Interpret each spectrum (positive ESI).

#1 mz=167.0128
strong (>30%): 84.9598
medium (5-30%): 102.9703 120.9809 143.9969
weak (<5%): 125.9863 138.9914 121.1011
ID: Likely inorganic or metal-containing ion. RT = 469 s

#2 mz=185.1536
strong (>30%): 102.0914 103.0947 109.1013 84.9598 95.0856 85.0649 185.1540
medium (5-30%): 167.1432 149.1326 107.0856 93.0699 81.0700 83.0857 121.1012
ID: C11H21O2+; most likely C11H20O2 as [M+H]+. No structure assigned. RT = 468 s.
Peaks:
185.1540: C11H21O2+ (precursor)
167.1432: C11H19O+ (H2O lost)
149.1326: C11H17+ (2 H2O lost)
121.1012: C9H13+ (C2H8O2 lost)
109.1013: C8H13+ (C3H8O2 lost)
107.0856: C8H11+ (C3H10O2 lost)
95.0856: C7H11+ (C4H10O2 lost)
93.0699: C7H9+ (C4H12O2 lost)
85.0649: C5H9O+
83.0857: C6H11+
81.0700: C6H9+

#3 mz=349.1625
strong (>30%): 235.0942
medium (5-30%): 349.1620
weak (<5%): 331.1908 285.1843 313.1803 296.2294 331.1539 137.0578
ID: Tentative composition C17H26NaO6+. RT = 492 s.
Peaks:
349.1620: C17H26NaO6+ (precursor)
235.0942: C11H16NaO4+

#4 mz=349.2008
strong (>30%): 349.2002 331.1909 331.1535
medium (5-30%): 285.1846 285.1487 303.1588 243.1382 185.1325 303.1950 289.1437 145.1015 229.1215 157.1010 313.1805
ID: C20H29O5+; most likely C20H28O5 as [M+H]+. No structure assigned. RT = 476 s.
Peaks:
349.2002: C20H29O5+ (precursor)
331.1909: C20H27O4+ (H2O lost)
313.1805: C20H25O3+ (2 H2O lost)
303.1950: C19H27O3+ (CH2O2 lost)
303.1588: C18H23O4+ (C2H6O lost)
289.1437: C17H21O4+ (C3H8O lost)
285.1846: C19H25O2+ (CH2O2 + H2O lost)
285.1487: C18H21O3+ (C2H8O2 lost)
243.1382: C16H19O2+
229.1215: C15H17O2+
185.1325: C14H17+
157.1010: C12H13+
145.1015: C11H13+

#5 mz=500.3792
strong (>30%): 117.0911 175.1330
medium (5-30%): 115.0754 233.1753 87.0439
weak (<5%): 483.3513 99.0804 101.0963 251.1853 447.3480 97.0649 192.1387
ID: Likely PPG (8), CC(O)COC(C)COC(C)COC(C)COC(C)COC(C)COC(C)COC(C)CO (C24H50O9, [M+NH4]+). RT = 472 s.
Peaks:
233.1753: C12H25O4+
175.1330: C9H19O3+
117.0911: C6H13O2+
115.0754: C6H11O2+
87.0439: C4H7O2+
Chance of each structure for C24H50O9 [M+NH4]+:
0.76 PPG (8), CC(O)COC(C)COC(C)COC(C)COC(C)COC(C)COC(C)COC(C)CO
0.05 OCCCOCCCOCCCOCCCOCCCOCCCOCCCOCCCO
0.04 CC(O)COC(C)COC(C)COC(C)COCC(C)OCC(C)OCC(C)OCC(C)O
0.15 other

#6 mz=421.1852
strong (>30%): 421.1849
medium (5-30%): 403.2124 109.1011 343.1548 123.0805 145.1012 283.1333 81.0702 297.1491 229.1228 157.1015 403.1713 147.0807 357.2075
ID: C22H29O8+; most likely C22H28O8 as [M+H]+. No structure assigned. A better scan would help confirm this. RT = 465 s.
Peaks:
421.1849: C22H29O8+ (precursor)
343.1548: C20H23O5+ (C2H6O3 lost)
297.1491: C19H21O3+
283.1333: C18H19O3+
229.1228: C15H17O2+
157.1015: C12H13+
147.0807: C10H11O+
145.1012: C11H13+
123.0805: C8H11O+
109.1011: C8H13+
81.0702: C6H9+
Chance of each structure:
0.11 CC(=O)OC1C(=O)OC2CC3C(C)=CC(=O)C(O)C3(C)C3C4OCC23C1C(C)C4O as [M+H]+ (in silico)
0.08 CC(=O)OC1C(=O)OC2CC3C(C)CC(=O)C(O)C3(C)C3C4(O)OCC23C1C(C)C4O as [M+H-H2O]+
0.03 CC(=O)OC1C2CC(O)C3C1(C(=O)OC1CCC(C)(C)C4C(=O)OCC143)C(=O)C2C as [M+H]+
0.03 CC(=O)OC1C(C)C2CC(=O)OC3CC4C(C)=CC(=O)C(O)C4(C)C4C1(O)OCC324 as [M+H]+ (in silico)
0.75 other

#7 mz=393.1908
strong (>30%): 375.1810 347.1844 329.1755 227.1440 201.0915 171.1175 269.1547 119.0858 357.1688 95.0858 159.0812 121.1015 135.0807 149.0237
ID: C21H29O7+; most likely C21H28O7 as [M+H]+. No structure assigned. A better scan would help confirm this. RT = 476 s.
Peaks:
375.1810: C21H27O6+ (H2O lost)
357.1688: C21H25O5+ (2 H2O lost)
347.1844: C20H27O5+ (CH2O2 lost)
329.1755: C20H25O4+ (CH2O2 + H2O lost)
227.1440: C16H19O+
201.0915: C13H13O2+
171.1175: C13H15+
159.0812: C11H11O+
149.0237: C8H5O3+
135.0807: C9H11O+
121.1015: C9H13+
119.0858: C9H11+
95.0858: C7H11+

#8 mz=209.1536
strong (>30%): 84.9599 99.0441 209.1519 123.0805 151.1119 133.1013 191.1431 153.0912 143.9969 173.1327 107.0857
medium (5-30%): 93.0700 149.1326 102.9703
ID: Losses from the precursor: H2O to 191.1431, 2 H2O to 173.1327, C4H8 to 153.0912, C2H4O2 to 149.1326. Small ions: 153.0912 C9H13O2+, 151.1119 C10H15O+, 149.1326 C11H17+, 133.1013 C10H13+, 123.0805 C8H11O+, 107.0857 C8H11+, 99.0441 C5H7O2+, 93.0700 C7H9+. RT = 474 s

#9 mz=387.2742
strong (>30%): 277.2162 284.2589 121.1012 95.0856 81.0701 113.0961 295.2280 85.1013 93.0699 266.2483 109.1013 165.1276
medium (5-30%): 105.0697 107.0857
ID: Tentative composition C21H39O6+. RT = 461 s.
Peaks:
277.2162: C18H29O2+
165.1276: C11H17O+
121.1012: C9H13+
113.0961: C7H13O+
109.1013: C8H13+
107.0857: C8H11+
105.0697: C8H9+
95.0856: C7H11+
93.0699: C7H9+
85.1013: C6H13+
81.0701: C6H9+

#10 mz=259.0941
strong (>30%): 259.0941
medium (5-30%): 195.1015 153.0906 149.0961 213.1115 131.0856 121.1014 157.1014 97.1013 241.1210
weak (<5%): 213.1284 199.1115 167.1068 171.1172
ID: C13H16NaO4+; most likely C13H16O4 as [M+Na]+. No structure assigned. Class: Benzene and substituted derivatives. This ion alone may not settle the call. RT = 473 s.
Peaks:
259.0941: C13H16NaO4+ (precursor)
195.1015: C11H15O3+ (C2HNaO lost)
167.1068: C10H15O2+ (C3HNaO2 lost)
157.1014: C12H13+
153.0906: C9H13O2+
149.0961: C10H13O+
131.0856: C10H11+
121.1014: C9H13+
97.1013: C7H13+

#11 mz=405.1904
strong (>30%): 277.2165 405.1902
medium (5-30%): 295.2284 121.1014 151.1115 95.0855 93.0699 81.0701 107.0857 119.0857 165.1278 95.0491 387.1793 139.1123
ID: C22H29O7+; most likely C22H28O7 as [M+H]+. No structure assigned. RT = 457 s.
Peaks:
405.1902: C22H29O7+ (precursor)
387.1793: C22H27O6+ (H2O lost)
165.1278: C11H17O+
151.1115: C10H15O+
139.1123: C9H15O+
121.1014: C9H13+
119.0857: C9H11+
107.0857: C8H11+
95.0855: C7H11+
95.0491: C6H7O+
93.0699: C7H9+
81.0701: C6H9+

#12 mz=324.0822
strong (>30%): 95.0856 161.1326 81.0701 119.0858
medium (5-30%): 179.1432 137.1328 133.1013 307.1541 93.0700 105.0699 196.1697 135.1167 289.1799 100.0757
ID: Ranked ion formulas (unconfirmed): C16H19ClNO2S+ (83% of fragment height). The first would be C16H18ClNO2S as [M+H]+. If C16H19ClNO2S+: fragments: 161.1326 C12H17+, 137.1328 C10H17+, 135.1167 C10H15+, 133.1013 C10H13+, 119.0858 C9H11+, 105.0699 C8H9+, 100.0757 C5H10NO+, 95.0856 C7H11+, 93.0700 C7H9+, 81.0701 C6H9+. RT = 479 s

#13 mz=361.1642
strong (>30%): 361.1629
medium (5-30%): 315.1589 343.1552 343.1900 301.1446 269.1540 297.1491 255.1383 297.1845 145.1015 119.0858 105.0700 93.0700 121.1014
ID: C20H25O6+; most likely C20H24O6 as [M+H]+. No structure assigned. RT = 462 s.
Peaks:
361.1629: C20H25O6+ (precursor)
315.1589: C19H23O4+ (CH2O2 lost)
297.1491: C19H21O3+ (CH2O2 + H2O lost)
269.1540: C18H21O2+ (C2H4O4 lost)
255.1383: C17H19O2+
145.1015: C11H13+
121.1014: C9H13+
119.0858: C9H11+
105.0700: C8H9+
93.0700: C7H9+

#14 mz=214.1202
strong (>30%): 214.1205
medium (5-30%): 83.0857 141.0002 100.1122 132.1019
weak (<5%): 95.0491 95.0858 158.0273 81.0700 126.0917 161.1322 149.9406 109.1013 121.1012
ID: Likely DEET, CCN(CC)C(=O)c1cccc(C)c1 (C12H17NO, [M+Na]+). This ion alone may not settle the call. RT = 470 s.
Peaks:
214.1205: C12H17NNaO+ (precursor)
161.1322: C12H17+ (NNaO lost)
126.0917: C7H12NO+ (C5H5Na lost)
121.1012: C9H13+ (C3H4NNaO lost)
109.1013: C8H13+
100.1122: C6H14N+
95.0858: C7H11+
95.0491: C6H7O+
83.0857: C6H11+
81.0700: C6H9+

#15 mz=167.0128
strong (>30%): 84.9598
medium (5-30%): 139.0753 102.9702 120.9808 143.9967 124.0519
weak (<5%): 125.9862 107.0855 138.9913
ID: Likely inorganic or metal-containing ion. A better scan would help confirm this. RT = 493 s

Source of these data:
Source given for the study: environmental samples
Instrument: Q Exactive
Method: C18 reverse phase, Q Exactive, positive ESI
Extract: solid phase extraction (PPL), methanol
Material: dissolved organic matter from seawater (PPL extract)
Project: Lab ETNP 2017 and 2018
Keywords: DOM, marine metabolomes
